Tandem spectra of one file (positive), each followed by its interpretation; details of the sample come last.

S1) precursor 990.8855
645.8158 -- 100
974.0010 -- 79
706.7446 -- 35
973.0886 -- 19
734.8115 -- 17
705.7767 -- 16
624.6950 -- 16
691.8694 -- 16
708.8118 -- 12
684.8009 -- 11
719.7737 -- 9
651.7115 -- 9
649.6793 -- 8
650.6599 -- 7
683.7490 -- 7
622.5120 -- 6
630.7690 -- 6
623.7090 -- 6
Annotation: Best ion formula, uncertain: C65H116NO5+. This scan alone may not settle the call. RT 72.8 min.

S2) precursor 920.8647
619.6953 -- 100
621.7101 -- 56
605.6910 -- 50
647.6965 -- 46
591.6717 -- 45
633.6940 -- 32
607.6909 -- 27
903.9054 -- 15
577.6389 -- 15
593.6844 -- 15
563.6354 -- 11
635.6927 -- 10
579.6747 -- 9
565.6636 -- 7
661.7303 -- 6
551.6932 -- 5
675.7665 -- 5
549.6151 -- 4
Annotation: Best ion formula, uncertain: C58H114NO6+. RT 72.8 min.

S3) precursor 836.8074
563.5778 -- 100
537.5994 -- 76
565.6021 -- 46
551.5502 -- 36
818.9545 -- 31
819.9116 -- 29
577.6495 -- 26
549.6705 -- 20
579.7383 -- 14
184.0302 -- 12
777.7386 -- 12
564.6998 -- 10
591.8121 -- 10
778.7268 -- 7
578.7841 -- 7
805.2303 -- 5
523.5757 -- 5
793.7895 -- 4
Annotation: Best ion formula, uncertain: C53H106NO5+. RT 72.9 min.

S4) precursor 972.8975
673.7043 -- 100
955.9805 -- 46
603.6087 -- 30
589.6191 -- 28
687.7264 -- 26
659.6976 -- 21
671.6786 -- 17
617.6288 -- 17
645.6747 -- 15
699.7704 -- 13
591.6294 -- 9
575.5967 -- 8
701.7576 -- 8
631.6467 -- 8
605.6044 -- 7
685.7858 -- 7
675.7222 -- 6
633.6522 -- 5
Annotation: Best ion formula, uncertain: C62H118NO6+. This scan alone may not settle the call. RT 72.9 min.

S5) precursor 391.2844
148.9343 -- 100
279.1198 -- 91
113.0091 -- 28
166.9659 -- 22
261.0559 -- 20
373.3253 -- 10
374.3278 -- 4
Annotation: Best ion formula, uncertain: C24H39O4+. This scan alone may not settle the call. Some main peaks are unassigned, so the spectrum may be mixed. RT 72.9 min.

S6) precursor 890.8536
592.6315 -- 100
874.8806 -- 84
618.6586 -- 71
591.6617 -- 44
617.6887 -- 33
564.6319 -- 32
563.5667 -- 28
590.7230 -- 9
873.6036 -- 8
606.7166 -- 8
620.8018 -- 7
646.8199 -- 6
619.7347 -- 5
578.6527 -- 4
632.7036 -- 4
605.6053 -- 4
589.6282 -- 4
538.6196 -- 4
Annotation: Best ion formula, uncertain: C57H112NO5+. RT 72.9 min.

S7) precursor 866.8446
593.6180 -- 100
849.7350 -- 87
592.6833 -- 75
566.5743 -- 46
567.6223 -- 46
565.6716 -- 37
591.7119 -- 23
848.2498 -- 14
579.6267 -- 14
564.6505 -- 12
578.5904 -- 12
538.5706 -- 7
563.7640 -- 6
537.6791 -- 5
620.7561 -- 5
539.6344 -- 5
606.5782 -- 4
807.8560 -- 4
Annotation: Best ion formula, uncertain: C55H110NO5+. The selected precursor is its M+2 isotope peak. RT 72.9 min.

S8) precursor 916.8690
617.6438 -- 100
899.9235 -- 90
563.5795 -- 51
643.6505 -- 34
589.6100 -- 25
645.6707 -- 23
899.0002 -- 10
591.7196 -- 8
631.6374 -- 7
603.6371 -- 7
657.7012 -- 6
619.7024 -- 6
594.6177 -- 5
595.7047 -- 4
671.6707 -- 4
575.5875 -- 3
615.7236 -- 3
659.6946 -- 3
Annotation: Best ion formula, uncertain: C59H114NO5+. This scan alone may not settle the call. RT 73.0 min.

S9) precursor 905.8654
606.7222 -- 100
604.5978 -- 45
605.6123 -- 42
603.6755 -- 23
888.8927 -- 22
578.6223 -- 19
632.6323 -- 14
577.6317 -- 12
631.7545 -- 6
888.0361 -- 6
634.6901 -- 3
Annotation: Best ion formula, uncertain: C57H113N2O5+. This scan alone may not settle the call. RT 73.0 min.

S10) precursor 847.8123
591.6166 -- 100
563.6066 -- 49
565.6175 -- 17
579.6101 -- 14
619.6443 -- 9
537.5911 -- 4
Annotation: Best ion formula, uncertain: C55H107O5+. This scan alone may not settle the call. Some main peaks are unassigned, so the spectrum may be mixed. RT 73.0 min.

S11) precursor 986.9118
687.7267 -- 100
603.6732 -- 54
969.9627 -- 29
659.7446 -- 13 C47H95+
631.6958 -- 10
577.6603 -- 7
713.7293 -- 6
685.7906 -- 6
605.6718 -- 6
Annotation: Best ion formula, uncertain: C63H120NO6+. RT 73.0 min.

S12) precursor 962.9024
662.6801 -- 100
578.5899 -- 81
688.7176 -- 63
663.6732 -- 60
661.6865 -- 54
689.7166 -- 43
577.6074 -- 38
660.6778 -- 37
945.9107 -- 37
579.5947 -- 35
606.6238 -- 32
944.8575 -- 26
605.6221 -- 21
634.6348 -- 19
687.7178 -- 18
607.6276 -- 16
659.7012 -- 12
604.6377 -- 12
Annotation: Composition C61H118NO6+; not identified further. The selected precursor is its M+2 isotope peak. RT 73.1 min.

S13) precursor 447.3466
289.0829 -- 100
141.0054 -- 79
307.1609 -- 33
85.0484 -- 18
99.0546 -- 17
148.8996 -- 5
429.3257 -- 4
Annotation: Best ion formula, uncertain: C28H47O4+. This scan alone may not settle the call. Some main peaks are unassigned, so the spectrum may be mixed. RT 73.1 min.

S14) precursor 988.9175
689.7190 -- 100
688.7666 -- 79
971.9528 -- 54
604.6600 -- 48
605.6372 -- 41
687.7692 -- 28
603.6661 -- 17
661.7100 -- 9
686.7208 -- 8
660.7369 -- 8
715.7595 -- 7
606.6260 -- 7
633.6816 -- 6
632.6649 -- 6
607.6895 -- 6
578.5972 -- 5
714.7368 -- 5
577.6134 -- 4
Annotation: Best ion formula, uncertain: C63H120NO6+. The selected precursor is its M+2 isotope peak. RT 73.1 min.

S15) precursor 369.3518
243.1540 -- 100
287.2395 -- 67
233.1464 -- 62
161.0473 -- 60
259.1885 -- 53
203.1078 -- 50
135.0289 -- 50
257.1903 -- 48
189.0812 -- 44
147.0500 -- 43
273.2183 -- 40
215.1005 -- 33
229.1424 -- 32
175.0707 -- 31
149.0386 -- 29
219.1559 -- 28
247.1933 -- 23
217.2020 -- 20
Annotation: Composition C27H45+; not identified further. This scan alone may not settle the call. Some main peaks are unassigned, so the spectrum may be mixed. RT 73.1 min.

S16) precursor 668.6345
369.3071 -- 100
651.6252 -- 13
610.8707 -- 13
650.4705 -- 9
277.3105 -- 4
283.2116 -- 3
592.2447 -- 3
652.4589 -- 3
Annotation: Composition C45H82NO2+; not identified further. This scan alone may not settle the call. Some main peaks are unassigned, so the spectrum may be mixed. RT 73.2 min.

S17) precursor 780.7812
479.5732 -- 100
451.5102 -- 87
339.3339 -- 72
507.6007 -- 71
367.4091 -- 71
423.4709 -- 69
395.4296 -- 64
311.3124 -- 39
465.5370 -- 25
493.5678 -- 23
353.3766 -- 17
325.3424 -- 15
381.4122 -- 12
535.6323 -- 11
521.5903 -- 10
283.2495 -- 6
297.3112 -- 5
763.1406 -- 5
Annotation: Best ion formula, uncertain: C50H102NO4+. This scan alone may not settle the call. Some main peaks are unassigned, so the spectrum may be mixed. RT 73.2 min.

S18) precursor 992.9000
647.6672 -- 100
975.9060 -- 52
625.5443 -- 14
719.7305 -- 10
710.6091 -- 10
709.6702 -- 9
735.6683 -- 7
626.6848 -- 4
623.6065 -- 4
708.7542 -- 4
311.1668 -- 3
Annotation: Best ion formula, uncertain: C65H118NO5+. This scan alone may not settle the call. RT 73.2 min.

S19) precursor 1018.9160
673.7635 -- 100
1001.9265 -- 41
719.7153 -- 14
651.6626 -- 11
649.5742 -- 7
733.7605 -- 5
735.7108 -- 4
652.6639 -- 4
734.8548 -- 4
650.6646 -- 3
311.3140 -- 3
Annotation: Best ion formula, uncertain: C67H120NO5+. This scan alone may not settle the call. RT 73.3 min.

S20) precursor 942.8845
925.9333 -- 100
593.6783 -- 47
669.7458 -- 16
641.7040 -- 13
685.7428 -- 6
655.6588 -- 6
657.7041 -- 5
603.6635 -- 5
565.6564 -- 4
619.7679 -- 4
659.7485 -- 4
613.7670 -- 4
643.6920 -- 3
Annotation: Best ion formula, uncertain: C61H116NO5+. This scan alone may not settle the call. Some main peaks are unassigned, so the spectrum may be mixed. RT 73.3 min.

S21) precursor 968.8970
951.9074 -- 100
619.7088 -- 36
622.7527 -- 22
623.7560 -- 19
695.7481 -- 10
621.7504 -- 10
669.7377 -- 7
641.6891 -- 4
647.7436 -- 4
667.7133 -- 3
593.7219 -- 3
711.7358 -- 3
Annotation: Best ion formula, uncertain: C63H118NO5+. This scan alone may not settle the call. Some main peaks are unassigned, so the spectrum may be mixed. RT 73.3 min.

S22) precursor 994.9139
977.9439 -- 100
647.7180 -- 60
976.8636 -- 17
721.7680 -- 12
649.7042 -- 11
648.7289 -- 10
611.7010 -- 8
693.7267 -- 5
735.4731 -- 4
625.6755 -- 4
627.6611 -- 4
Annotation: Best ion formula, uncertain: C65H120NO5+. Another ion of the same compound would help confirm this. RT 73.3 min.

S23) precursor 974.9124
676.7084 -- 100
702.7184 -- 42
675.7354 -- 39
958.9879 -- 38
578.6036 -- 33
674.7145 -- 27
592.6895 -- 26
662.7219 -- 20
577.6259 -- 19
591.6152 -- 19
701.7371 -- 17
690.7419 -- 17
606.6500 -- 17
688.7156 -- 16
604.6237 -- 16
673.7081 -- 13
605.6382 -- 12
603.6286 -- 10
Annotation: Best ion formula, uncertain: C62H120NO6+. RT 73.4 min.

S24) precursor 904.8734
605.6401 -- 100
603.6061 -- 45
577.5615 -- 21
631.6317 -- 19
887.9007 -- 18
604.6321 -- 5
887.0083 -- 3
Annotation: Best ion formula, uncertain: C58H114NO5+. This scan alone may not settle the call. RT 73.4 min.

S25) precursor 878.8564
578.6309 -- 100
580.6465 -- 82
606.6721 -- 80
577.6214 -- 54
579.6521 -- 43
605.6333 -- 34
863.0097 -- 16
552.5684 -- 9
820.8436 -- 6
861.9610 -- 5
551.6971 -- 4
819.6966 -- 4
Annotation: Best ion formula, uncertain: C56H112NO5+. This scan alone may not settle the call. RT 73.4 min.

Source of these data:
Species: Homo sapiens
Instrument: LTQ Orbitrap Velos
Study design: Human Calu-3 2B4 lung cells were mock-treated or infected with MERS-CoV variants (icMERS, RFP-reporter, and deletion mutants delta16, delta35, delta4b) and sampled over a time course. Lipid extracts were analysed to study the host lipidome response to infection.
Time: 3 hours
Treatment: icMERS-CoV infection
Method: lipidomics, positive mode
Material: Calu-3 2B4 cells
Project: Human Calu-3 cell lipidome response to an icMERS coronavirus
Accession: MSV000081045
